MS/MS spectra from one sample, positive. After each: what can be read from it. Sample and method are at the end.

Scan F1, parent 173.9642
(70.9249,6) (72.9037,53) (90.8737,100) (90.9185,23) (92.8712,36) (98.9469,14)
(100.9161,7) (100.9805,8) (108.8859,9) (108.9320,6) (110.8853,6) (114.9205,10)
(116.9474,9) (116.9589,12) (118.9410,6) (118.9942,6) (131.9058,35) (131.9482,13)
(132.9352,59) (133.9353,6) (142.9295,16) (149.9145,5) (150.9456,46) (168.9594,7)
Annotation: Reads as inorganic or metal-containing ion. Estimated probability 0.80. It comes off at 9.6 min.

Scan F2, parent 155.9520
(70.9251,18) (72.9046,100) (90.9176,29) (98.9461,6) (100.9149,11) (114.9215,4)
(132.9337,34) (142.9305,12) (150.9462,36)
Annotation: Reads as inorganic or metal-containing ion. Estimated probability 0.80. It comes off at 9.6 min.

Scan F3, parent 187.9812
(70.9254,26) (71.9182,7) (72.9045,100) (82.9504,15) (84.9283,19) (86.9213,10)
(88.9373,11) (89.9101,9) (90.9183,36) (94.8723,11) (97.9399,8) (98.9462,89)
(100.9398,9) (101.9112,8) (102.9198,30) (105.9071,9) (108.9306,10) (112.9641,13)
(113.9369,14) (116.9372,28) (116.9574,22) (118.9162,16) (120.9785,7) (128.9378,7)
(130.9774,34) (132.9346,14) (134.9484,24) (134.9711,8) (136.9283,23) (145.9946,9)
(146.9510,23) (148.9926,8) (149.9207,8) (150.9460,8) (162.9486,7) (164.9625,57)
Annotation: Reads as inorganic or metal-containing ion. Estimated probability 0.80. It comes off at 9.6 min.

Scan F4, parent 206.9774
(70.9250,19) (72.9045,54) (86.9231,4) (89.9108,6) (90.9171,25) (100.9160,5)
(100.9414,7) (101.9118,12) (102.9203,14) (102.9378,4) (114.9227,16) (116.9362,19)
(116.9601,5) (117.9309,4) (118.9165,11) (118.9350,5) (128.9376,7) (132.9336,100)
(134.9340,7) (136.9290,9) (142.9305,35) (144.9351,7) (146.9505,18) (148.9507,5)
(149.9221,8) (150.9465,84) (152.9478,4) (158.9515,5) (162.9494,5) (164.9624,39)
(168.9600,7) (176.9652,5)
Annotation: Reads as inorganic or metal-containing ion. Estimated probability 0.80. It comes off at 9.6 min.

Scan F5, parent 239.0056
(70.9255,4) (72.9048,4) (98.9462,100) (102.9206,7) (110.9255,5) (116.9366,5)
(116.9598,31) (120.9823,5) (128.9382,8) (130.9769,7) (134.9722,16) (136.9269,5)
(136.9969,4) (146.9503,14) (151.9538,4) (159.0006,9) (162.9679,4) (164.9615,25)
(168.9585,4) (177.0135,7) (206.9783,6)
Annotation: Reads as inorganic or metal-containing ion. Estimated probability 0.80. It comes off at 10.0 min.

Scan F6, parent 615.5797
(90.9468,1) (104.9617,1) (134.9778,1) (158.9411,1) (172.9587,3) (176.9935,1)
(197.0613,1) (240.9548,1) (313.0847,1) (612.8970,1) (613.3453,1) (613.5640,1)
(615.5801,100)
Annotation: Reads as inorganic or metal-containing ion. Estimated probability 0.65. It comes off at 9.0 min.

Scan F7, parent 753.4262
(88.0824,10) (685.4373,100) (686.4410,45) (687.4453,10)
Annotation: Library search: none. Ranked ion formulas (unconfirmed): C40H67O9P2+ (83% of fragment height). It comes off at 8.4 min.

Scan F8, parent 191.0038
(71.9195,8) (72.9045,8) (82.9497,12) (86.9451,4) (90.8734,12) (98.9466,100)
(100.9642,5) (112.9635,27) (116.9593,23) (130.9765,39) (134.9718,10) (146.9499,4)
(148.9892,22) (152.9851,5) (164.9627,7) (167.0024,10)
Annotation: Reads as inorganic or metal-containing ion. Estimated probability 0.80. It comes off at 9.6 min.

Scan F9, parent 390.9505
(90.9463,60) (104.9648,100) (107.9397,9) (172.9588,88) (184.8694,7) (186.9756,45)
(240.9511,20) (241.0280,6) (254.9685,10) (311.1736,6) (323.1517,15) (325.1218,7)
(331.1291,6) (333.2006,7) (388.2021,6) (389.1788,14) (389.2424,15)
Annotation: Reads as inorganic or metal-containing ion. Estimated probability 0.80. It comes off at 9.1 min.

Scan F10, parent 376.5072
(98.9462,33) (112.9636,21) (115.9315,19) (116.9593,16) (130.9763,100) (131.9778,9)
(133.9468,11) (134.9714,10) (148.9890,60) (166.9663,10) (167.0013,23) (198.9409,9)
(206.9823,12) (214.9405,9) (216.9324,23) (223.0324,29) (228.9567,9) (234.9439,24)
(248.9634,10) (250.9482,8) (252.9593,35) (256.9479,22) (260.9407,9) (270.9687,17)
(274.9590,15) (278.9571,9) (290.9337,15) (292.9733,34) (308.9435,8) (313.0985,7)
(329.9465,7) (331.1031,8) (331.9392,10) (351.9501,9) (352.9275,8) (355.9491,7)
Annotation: Reads as inorganic or metal-containing ion. Estimated probability 0.80. It comes off at 9.6 min.

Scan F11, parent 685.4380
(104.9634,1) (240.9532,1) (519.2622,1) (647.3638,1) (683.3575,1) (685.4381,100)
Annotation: Composition C42H63NaO4P+; not identified further. This ion alone may not settle the call. It comes off at 7.9 min.

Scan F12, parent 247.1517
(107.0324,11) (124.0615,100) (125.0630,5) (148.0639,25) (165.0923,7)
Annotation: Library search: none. Formula: undetermined. It comes off at 9.2 min.

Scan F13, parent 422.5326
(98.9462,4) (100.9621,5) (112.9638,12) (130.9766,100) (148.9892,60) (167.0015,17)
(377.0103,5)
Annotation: Reads as inorganic or metal-containing ion. Estimated probability 0.80. It comes off at 9.7 min.

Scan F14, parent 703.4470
(254.9686,5) (439.1976,24) (495.2635,100)[C28H41NaO4P+] (496.2676,10) (551.3273,92) (552.3257,5)
(607.3914,79)[C38H56O4P+ (C4H9NaO lost)] (608.3936,6) (663.4541,59)[C42H64O4P+ (HNaO lost)] (664.4507,6)
Annotation: Best ion formula, uncertain: C42H65NaO5P+. Estimated probability 0.87. It comes off at 8.5 min.

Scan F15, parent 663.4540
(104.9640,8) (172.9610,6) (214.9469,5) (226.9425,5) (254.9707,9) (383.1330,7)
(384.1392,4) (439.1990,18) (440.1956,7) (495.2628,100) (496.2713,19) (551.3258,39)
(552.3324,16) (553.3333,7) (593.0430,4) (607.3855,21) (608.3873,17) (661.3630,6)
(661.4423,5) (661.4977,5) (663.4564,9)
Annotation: Composition C42H64O4P+; not identified further. This scan alone may not settle the call. It comes off at 8.5 min.

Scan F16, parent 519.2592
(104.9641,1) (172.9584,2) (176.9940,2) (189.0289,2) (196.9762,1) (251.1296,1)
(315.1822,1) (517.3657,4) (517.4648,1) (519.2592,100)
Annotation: Best ion formula, uncertain: C27H34F3N4O3+. This scan alone may not settle the call. It comes off at 8.9 min.

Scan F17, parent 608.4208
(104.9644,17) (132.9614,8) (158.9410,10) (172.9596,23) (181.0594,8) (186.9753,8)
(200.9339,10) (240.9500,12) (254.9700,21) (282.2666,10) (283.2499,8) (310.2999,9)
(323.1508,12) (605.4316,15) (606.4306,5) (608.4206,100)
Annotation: Best ion formula, uncertain: C31H64NO6P2+. This scan alone may not settle the call. It comes off at 8.0 min.

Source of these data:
Organism listed for the study: Skin microbe isolates
Instrument: impact HD
Material: culture extract of skin isolate
Extract: SPE HLB, 100% MeOH elution
Setting: human skin isolate
Medium: TSB
Project: Human Skin Microbiome Isolates
Accession: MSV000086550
